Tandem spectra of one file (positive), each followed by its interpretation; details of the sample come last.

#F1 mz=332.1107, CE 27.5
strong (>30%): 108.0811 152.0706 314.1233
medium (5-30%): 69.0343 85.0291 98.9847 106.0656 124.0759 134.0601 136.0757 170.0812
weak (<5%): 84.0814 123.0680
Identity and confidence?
Fragments with one fitting formula: 170.0812 C8H12NO3+, 152.0706 C8H10NO2+, 136.0757 C8H10NO+, 124.0759 C7H10NO+, 108.0811 C7H10N+, 106.0656 C7H8N+, 85.0291 C4H5O2+. Formula: undetermined. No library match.

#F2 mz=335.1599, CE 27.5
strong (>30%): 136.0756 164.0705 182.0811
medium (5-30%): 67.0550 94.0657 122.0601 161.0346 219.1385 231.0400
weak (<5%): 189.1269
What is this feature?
Candidate ion formulas, none certain: C17H23N2O5+, score 0.59. The first would be C17H22N2O5 as [M+H]+. Under C17H23N2O5+: fragment formulas: 219.1385 C14H19O2+, 182.0811 C9H12NO3+, 164.0705 C9H10NO2+, 161.0346 C8H5N2O2+, 136.0756 C8H10NO+, 122.0601 C7H8NO+, 94.0657 C6H8N+, 67.0550 C5H7+. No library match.

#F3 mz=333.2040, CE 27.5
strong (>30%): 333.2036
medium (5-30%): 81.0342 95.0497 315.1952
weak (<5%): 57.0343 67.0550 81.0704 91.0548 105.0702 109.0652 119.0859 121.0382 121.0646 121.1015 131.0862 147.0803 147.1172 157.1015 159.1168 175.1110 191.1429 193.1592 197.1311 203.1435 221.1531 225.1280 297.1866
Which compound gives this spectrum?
Ion formula probably C18H30NaO4+. The call may need more than this one scan. Confidence 0.67.
Assigned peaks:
- 57.0343 C3H5O+
- 67.0550 C5H7+
- 81.0342 C5H5O+
- 81.0704 C6H9+
- 91.0548 C7H7+
- 95.0497 C6H7O+
- 105.0702 C8H9+
- 109.0652 C7H9O+
- 119.0859 C9H11+
- 121.0646 C8H9O+
- 121.1015 C9H13+
- 131.0862 C10H11+
- 147.0803 C10H11O+
- 147.1172 C11H15+
- 157.1015 C12H13+
- 159.1168 C12H15+
- 191.1429 C13H19O+
- 193.1592 C13H21O+
- 203.1435 C14H19O+
- 221.1531 C14H21O2+
- 333.2036 C18H30NaO4+ (precursor)

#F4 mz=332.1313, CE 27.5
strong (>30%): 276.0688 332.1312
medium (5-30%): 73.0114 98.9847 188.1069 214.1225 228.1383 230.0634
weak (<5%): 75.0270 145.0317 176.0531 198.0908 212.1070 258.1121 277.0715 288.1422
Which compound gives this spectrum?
Ion formula probably C18H22NO3S+. Confidence 0.64.
Assigned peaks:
- 73.0114 C3H5S+
- 75.0270 C3H7S+
- 145.0317 C6H9O2S+
- 176.0531 C10H10NS+
- 188.1069 C12H14NO+
- 198.0908 C13H12NO+
- 212.1070 C14H14NO+
- 214.1225 C14H16NO+
- 228.1383 C15H18NO+
- 230.0634 C13H12NOS+
- 276.0688 C14H14NO3S+
- 332.1312 C18H22NO3S+ (precursor)

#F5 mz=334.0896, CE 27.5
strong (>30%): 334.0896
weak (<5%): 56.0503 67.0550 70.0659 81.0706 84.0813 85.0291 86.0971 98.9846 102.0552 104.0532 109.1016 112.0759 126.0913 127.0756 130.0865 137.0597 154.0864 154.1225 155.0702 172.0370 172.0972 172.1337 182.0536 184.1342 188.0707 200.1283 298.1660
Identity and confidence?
Precursor loses C6H10O5 to 172.0370. Fragments with one fitting formula: 172.0972 C8H14NO3+, 155.0702 C8H11O3+, 154.0864 C8H12NO2+, 130.0865 C6H12NO2+, 127.0756 C7H11O2+, 126.0913 C7H12NO+, 112.0759 C6H10NO+, 109.1016 C8H13+, 102.0552 C4H8NO2+, 85.0291 C4H5O2+, 84.0813 C5H10N+, 81.0706 C6H9+. Formula: undetermined. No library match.

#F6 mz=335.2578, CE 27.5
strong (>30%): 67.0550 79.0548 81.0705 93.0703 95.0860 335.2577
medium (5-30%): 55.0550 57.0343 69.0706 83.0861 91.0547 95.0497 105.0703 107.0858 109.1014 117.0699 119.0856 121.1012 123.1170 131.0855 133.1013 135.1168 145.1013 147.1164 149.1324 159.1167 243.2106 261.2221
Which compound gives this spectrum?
Tentatively the lipid MG 18:3 (C21H36O4, [M+H-H2O]+). Confidence 0.60.
Assigned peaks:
- 55.0550 C4H7+
- 57.0343 C3H5O+
- 67.0550 C5H7+
- 69.0706 C5H9+
- 79.0548 C6H7+
- 81.0705 C6H9+
- 83.0861 C6H11+
- 91.0547 C7H7+
- 93.0703 C7H9+
- 95.0497 C6H7O+
- 95.0860 C7H11+
- 105.0703 C8H9+
- 107.0858 C8H11+
- 109.1014 C8H13+
- 117.0699 C9H9+
- 119.0856 C9H11+
- 121.1012 C9H13+
- 123.1170 C9H15+
- 131.0855 C10H11+
- 133.1013 C10H13+
- 135.1168 C10H15+
- 145.1013 C11H13+
- 147.1164 C11H15+
- 149.1324 C11H17+
- 159.1167 C12H15+
- 243.2106 C18H27+
- 261.2221 C18H29O+
- 335.2577 C21H35O3+ (precursor)

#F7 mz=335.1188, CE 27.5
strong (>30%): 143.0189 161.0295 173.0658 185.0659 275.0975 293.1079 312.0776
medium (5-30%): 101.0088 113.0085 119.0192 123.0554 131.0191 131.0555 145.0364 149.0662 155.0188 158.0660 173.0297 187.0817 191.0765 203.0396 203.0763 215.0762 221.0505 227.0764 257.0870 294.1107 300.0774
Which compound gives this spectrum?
Precursor loses C2H2O to 293.1079, C2H4O2 to 275.0975, C5H8O4 to 203.0763, C6H10O5 to 173.0658. Fragments with one fitting formula: 123.0554 C6H7N2O+. Formula: undetermined. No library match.

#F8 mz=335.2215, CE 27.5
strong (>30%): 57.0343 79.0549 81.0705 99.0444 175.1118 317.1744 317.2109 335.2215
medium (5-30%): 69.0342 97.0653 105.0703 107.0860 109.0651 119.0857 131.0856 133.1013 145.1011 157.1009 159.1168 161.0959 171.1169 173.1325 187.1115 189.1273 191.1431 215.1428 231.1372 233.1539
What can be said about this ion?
C20H31O4+; most likely C20H30O4 as [M+H]+. No structure assigned. Confidence 0.72.
Assigned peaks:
- 57.0343 C3H5O+
- 69.0342 C4H5O+
- 79.0549 C6H7+
- 81.0705 C6H9+
- 97.0653 C6H9O+
- 99.0444 C5H7O2+
- 105.0703 C8H9+
- 107.0860 C8H11+
- 109.0651 C7H9O+
- 119.0857 C9H11+
- 131.0856 C10H11+
- 133.1013 C10H13+
- 145.1011 C11H13+
- 157.1009 C12H13+
- 159.1168 C12H15+
- 161.0959 C11H13O+
- 171.1169 C13H15+
- 173.1325 C13H17+
- 175.1118 C12H15O+
- 187.1115 C13H15O+
- 189.1273 C13H17O+
- 191.1431 C13H19O+
- 215.1428 C15H19O+
- 233.1539 C15H21O2+
- 317.2109 C20H29O3+
- 335.2215 C20H31O4+ (precursor)

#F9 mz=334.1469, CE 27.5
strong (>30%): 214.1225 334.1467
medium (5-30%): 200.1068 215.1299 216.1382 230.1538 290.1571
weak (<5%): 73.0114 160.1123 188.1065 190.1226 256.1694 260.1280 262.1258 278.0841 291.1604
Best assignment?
C18H24NO3S+; most likely C18H23NO3S as [M+H]+. No structure assigned. Confidence 0.81.
Assigned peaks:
- 73.0114 C3H5S+
- 160.1123 C11H14N+
- 188.1065 C12H14NO+
- 190.1226 C12H16NO+
- 200.1068 C13H14NO+
- 214.1225 C14H16NO+
- 215.1299 C14H17NO+•
- 216.1382 C14H18NO+
- 230.1538 C15H20NO+
- 256.1694 C17H22NO+
- 262.1258 C15H20NOS+
- 278.0841 C14H16NO3S+
- 290.1571 C17H24NOS+
- 334.1467 C18H24NO3S+ (precursor)

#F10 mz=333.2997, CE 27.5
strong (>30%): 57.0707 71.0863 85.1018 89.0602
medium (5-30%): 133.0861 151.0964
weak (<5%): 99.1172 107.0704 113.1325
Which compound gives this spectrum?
Tentatively 2-[2-(2-tridecoxyethoxy)ethoxy]ethanol, CCCCCCCCCCCCCOCCOCCOCCO or a related isomer (C19H40O4, [M+H]+). Class: Organooxygen compounds. Confidence 0.64.
Assigned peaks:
- 57.0707 C4H9+
- 71.0863 C5H11+
- 85.1018 C6H13+
- 151.0964 C6H15O4+
Structure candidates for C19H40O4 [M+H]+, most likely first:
- 0.64 2-[2-(2-tridecoxyethoxy)ethoxy]ethanol, CCCCCCCCCCCCCOCCOCCOCCO
- 0.04 2-[2-[2-(11-methyldodecoxy)ethoxy]ethoxy]ethanol, CC(C)CCCCCCCCCCOCCOCCOCCO
- 0.32 none of these

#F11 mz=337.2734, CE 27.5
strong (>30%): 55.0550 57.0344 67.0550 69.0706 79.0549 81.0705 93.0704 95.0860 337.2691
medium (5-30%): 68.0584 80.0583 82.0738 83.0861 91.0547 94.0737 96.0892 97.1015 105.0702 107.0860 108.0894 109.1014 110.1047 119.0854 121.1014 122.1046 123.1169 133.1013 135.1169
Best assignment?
Fragments with one fitting formula: 135.1169 C10H15+, 133.1013 C10H13+, 123.1169 C9H15+, 121.1014 C9H13+, 119.0854 C9H11+, 109.1014 C8H13+, 107.0860 C8H11+, 105.0702 C8H9+, 97.1015 C7H13+, 95.0860 C7H11+, 93.0704 C7H9+, 91.0547 C7H7+, 83.0861 C6H11+, 81.0705 C6H9+, 79.0549 C6H7+. Formula: undetermined. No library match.

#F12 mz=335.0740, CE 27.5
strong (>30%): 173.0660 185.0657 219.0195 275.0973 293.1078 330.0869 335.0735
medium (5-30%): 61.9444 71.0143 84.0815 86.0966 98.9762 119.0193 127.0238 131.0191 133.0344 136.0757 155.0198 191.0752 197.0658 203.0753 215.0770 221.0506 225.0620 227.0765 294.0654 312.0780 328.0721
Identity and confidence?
Fragments with one fitting formula: 86.0966 C5H12N+. Formula: undetermined. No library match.

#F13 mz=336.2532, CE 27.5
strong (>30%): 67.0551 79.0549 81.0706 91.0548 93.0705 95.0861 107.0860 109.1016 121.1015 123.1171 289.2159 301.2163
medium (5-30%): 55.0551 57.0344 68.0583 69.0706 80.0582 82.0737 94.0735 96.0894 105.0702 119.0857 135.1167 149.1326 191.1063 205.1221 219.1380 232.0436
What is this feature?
Precursor loses H2O + NH3 to 301.2163. Fragments with one fitting formula: 149.1326 C11H17+, 135.1167 C10H15+, 123.1171 C9H15+, 121.1015 C9H13+, 119.0857 C9H11+, 109.1016 C8H13+, 107.0860 C8H11+, 105.0702 C8H9+, 95.0861 C7H11+, 93.0705 C7H9+, 91.0548 C7H7+. Formula: undetermined. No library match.

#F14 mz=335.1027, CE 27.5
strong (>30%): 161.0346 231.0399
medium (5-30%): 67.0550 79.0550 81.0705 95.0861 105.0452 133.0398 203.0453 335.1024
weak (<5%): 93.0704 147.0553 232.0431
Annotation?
C19H15N2O4+; most likely C19H14N2O4 as [M+H]+. No structure assigned. Confidence 0.84.
Assigned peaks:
- 67.0550 C5H7+
- 79.0550 C6H7+
- 93.0704 C7H9+
- 105.0452 C6H5N2+
- 133.0398 C7H5N2O+
- 147.0553 C8H7N2O+
- 161.0346 C8H5N2O2+
- 203.0453 C10H7N2O3+
- 231.0399 C11H7N2O4+
- 335.1024 C19H15N2O4+ (precursor)

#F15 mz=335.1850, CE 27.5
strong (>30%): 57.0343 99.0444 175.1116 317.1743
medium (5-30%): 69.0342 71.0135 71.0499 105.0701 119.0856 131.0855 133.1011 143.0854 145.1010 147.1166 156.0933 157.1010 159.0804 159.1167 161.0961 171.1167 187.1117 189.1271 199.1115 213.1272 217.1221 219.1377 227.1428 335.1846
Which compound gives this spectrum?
C19H27O5+; most likely C19H26O5 as [M+H]+. No structure assigned. Confidence 0.72.
Assigned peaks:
- 57.0343 C3H5O+
- 69.0342 C4H5O+
- 71.0135 C3H3O2+
- 71.0499 C4H7O+
- 99.0444 C5H7O2+
- 105.0701 C8H9+
- 119.0856 C9H11+
- 131.0855 C10H11+
- 133.1011 C10H13+
- 143.0854 C11H11+
- 145.1010 C11H13+
- 147.1166 C11H15+
- 156.0933 C12H12+•
- 157.1010 C12H13+
- 159.0804 C11H11O+
- 159.1167 C12H15+
- 161.0961 C11H13O+
- 171.1167 C13H15+
- 175.1116 C12H15O+
- 187.1117 C13H15O+
- 189.1271 C13H17O+
- 199.1115 C14H15O+
- 213.1272 C15H17O+
- 217.1221 C14H17O2+
- 219.1377 C14H19O2+
- 227.1428 C16H19O+
- 317.1743 C19H25O4+
- 335.1846 C19H27O5+ (precursor)

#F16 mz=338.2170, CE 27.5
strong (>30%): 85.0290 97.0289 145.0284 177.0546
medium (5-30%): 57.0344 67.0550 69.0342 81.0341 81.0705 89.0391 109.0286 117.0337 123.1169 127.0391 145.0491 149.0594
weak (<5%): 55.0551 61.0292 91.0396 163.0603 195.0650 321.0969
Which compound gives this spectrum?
C15H32NO7+; most likely C15H28O7 as [M+NH4]+. No structure assigned. Confidence 0.71.
Assigned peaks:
- 57.0344 C3H5O+
- 61.0292 C2H5O2+
- 67.0550 C5H7+
- 69.0342 C4H5O+
- 81.0341 C5H5O+
- 81.0705 C6H9+
- 85.0290 C4H5O2+
- 89.0391 C7H5+
- 97.0289 C5H5O2+
- 109.0286 C6H5O2+
- 117.0337 C8H5O+
- 123.1169 C9H15+
- 127.0391 C6H7O3+
- 145.0284 C9H5O2+
- 145.0491 C6H9O4+
- 149.0594 C9H9O2+
- 177.0546 C10H9O3+

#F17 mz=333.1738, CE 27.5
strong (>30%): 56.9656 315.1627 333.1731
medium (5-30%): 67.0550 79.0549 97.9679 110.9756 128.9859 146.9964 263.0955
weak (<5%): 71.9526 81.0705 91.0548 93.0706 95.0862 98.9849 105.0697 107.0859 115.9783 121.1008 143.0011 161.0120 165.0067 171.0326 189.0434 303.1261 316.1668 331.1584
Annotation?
Probably not a sample metabolite as such: calcium adduct ion, CaC18H29O3+. Confidence 0.52.

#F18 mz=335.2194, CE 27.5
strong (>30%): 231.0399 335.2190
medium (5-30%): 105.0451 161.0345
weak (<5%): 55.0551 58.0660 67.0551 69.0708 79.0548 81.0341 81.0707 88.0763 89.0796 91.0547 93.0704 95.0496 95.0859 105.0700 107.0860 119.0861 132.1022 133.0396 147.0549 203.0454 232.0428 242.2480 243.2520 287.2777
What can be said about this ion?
Ion formula probably C18H32NaO4+. The call may need more than this one scan.

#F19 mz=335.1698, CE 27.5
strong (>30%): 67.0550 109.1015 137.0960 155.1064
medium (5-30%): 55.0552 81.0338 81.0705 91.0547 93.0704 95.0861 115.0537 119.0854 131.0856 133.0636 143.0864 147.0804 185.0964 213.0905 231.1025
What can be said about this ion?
C15H27O8+; most likely C15H26O8 as [M+H]+. No structure assigned. Confidence 0.72.
Assigned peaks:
- 55.0552 C4H7+
- 67.0550 C5H7+
- 81.0338 C5H5O+
- 81.0705 C6H9+
- 91.0547 C7H7+
- 93.0704 C7H9+
- 95.0861 C7H11+
- 109.1015 C8H13+
- 115.0537 C9H7+
- 119.0854 C9H11+
- 131.0856 C10H11+
- 137.0960 C9H13O+
- 143.0864 C11H11+
- 147.0804 C10H11O+
- 155.1064 C9H15O2+
- 185.0964 C13H13O+
- 231.1025 C14H15O3+

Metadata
Study organism: Leonurus japonicus
Acquired on: Q Exactive
Project: Reference metabolome of Leonurus japonicus, several tissues, redundant spectra removed
